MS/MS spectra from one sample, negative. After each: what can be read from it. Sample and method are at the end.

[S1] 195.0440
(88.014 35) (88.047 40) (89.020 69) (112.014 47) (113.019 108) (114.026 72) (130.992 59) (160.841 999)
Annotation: The ion is C13H7O2-. Possibly formed in the source. Much of the strong signal is not assigned to this ion.

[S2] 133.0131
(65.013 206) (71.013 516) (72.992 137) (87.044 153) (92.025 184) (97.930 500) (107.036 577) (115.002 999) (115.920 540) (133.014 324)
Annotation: Best ion formula, uncertain: C4H5O5-. This ion alone may not settle the call.

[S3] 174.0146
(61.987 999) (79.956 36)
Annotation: Best ion formula, uncertain: C4H4N3O5-.

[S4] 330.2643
(59.013 999)(C2H3O2-) (79.956 41) (80.964 84) (141.935 30)
Annotation: Best ion formula, uncertain: C18H36NO4-.

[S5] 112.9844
(68.994 999)(CF3- (CO2 lost)) (112.985 53)(precursor)
Annotation: Best ion formula, uncertain: C2F3O2-. Class: Carboxylic acids and derivatives. Possibly formed in the source.

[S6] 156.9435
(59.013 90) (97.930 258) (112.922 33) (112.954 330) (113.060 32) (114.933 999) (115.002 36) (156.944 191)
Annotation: Probably not a sample metabolite as such: nickel adduct ion, NiC5H2NNa-.

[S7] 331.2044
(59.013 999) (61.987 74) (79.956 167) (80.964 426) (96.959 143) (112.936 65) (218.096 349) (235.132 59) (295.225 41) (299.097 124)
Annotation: Best ion formula, uncertain: C18H32ClO3-. This ion alone may not settle the call.

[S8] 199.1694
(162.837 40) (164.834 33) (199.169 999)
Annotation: Ion C12H23O2-, likely [M-H]- of C12H24O2; structure open.

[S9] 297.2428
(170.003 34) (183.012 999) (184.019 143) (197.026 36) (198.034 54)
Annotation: The ion is C18H33O3-.

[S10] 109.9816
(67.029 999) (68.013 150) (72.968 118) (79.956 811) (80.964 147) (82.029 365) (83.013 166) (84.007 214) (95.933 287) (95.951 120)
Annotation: Not annotated.

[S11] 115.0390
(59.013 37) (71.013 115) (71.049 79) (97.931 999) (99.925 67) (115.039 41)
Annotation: Ion C5H7O3-, likely [M-H]- of C5H8O3; structure open.

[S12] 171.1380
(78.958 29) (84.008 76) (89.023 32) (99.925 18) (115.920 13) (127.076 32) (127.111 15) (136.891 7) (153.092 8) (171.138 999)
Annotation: Ion C10H19O2-, likely [M-H]- of C10H20O2; structure open.

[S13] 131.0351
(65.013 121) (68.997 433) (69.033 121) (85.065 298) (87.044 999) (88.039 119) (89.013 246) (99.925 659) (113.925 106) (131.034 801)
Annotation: Neutral losses: CO2 to 87.044. Small ions: 87.044 C4H7O2-.

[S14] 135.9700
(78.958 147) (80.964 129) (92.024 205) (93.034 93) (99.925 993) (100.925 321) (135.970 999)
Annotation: Reads as inorganic or metal-containing ion.

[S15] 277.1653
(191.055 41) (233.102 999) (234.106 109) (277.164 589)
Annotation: Ranked ion formulas (unconfirmed): C13H25O6- (63% of fragment height); C14H21N4O2- (63% of fragment height); C14H29OS2- (70% of fragment height). If right, neutral C13H26O6, [M-H]-. If C13H25O6-: fragments: 233.102 C10H17O6-, 191.055 C7H11O6-.

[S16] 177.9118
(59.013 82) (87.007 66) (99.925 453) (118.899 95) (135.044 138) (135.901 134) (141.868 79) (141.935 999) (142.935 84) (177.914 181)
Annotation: Neutral losses: HCl to 141.935, C2H2O to 135.901.

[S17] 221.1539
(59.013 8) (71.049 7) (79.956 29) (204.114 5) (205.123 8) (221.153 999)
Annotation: Ion C14H21O2-, likely [M-H]- of C14H22O2; structure open.

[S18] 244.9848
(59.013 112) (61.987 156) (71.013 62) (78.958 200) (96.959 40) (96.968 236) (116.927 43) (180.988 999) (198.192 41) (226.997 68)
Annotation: Small ions: 71.013 C3H3O2-, 59.013 C2H3O2-. Ranked ion formulas (unconfirmed): C8H6O7P- (53% of fragment height).

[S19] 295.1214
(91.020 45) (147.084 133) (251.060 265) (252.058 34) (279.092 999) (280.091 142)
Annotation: Ranked ion formulas (unconfirmed): C21H15N2- (49% of fragment height).

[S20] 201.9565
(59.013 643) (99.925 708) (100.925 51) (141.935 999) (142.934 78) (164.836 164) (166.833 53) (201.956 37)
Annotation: Reads as inorganic or metal-containing ion.

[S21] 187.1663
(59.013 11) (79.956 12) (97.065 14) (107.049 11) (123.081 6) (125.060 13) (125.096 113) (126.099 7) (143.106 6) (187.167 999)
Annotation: Not annotated.

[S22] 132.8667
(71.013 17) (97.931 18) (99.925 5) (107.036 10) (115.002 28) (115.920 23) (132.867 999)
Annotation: No confident match or formula.

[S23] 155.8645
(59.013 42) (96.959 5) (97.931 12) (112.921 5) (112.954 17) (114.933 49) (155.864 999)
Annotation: Reads as inorganic or metal-containing ion.

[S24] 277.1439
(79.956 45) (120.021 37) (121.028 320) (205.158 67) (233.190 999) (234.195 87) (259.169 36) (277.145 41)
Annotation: Ion C16H21O4-, likely [M-H]- of C16H22O4; structure open. Much of the strong signal is not assigned to this ion.

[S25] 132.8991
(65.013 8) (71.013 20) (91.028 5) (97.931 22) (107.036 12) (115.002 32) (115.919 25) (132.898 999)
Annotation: Unassigned.

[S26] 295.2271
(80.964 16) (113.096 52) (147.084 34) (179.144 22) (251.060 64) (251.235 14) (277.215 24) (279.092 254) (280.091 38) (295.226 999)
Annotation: The ion is C18H31O3-.

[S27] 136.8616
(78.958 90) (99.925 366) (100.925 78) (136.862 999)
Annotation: Reads as inorganic or metal-containing ion.

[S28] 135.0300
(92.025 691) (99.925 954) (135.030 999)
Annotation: Best ion formula, uncertain: C5H3N4O-. A better scan would help confirm this.

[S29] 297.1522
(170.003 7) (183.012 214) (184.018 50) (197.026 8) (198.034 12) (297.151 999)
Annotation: Ion C16H25O3S-, likely [M-H]- of C16H26O3S; structure open.

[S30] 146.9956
(68.994 65) (84.008 999)(C3H2NO2- (CH2ClN lost)) (85.028 40)
Annotation: Best ion formula, uncertain: C4H4ClN2O2-. A better scan would help confirm this.

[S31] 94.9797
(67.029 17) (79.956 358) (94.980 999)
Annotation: [M-H]- of CH4O3S, probably Methanesulfonic acid, CS(=O)(=O)O.
Possible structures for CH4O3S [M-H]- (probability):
- Methanesulfonic acid, CS(=O)(=O)O: 0.80
- other: 0.20

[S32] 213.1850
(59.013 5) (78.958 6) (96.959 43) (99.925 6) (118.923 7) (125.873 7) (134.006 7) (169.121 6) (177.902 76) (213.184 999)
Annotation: Ion C13H25O2-, likely [M-H]- of C13H26O2; structure open.

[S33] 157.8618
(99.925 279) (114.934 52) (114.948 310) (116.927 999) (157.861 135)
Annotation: Reads as inorganic or metal-containing ion.

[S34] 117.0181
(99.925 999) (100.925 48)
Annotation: The ion is C4H5O4-.

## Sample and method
Species named by the depositors: Rattus norvegicus
MS platform: Thermo Q Exactive HF-X Orbitrap
Method: negative ion mode, reversed phase HSS T3
Sample metadata: material: Rat H9C2 cell line; chromatography: Reversed phase; ACQUITY UPLC HSS T3 (100 x 2.1mm,1.8um)
Project: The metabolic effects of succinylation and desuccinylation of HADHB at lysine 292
